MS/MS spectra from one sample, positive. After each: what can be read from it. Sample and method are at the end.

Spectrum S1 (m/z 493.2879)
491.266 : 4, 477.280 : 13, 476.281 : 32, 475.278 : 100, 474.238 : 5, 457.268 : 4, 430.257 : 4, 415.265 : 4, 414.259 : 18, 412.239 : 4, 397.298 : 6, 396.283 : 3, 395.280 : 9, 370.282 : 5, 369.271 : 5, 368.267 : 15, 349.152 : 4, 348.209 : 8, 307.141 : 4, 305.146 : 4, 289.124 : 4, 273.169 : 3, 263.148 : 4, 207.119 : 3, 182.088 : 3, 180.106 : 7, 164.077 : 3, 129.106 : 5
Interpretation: Candidate ion formulas, none certain: C21H41N4O9+ 0.12. Neutral losses: H2O to 475.278. Eluted at 255 s.

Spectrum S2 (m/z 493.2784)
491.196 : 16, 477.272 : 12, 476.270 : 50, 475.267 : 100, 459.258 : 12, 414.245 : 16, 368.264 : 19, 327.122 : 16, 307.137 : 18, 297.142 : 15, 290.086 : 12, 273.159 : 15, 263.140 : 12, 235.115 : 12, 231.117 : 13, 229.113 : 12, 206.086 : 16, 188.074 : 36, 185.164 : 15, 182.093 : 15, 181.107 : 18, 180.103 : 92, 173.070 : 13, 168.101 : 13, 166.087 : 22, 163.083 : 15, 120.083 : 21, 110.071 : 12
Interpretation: Ion formula probably C27H41O8+. The call may need more than this one scan. Much of the strong signal is not assigned to this ion. Eluted at 257 s.

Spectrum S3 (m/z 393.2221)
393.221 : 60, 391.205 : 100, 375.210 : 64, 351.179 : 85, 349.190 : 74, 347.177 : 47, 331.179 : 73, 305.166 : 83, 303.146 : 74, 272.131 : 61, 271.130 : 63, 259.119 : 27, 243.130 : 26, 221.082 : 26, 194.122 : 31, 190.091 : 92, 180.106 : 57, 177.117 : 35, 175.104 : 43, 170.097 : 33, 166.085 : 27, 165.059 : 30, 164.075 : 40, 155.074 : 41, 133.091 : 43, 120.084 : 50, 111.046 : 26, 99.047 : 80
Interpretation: Neutral losses: H2O to 375.210. Fragments with one fitting formula: 111.046 C6H7O2+. Eluted at 265 s.

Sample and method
Species: Homo sapiens
Mass spectrometer: maXis
Study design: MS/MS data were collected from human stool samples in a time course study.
Method: maXis instrument, MS/MS
Material: stool
Study: Human Stool Study from Human Stool
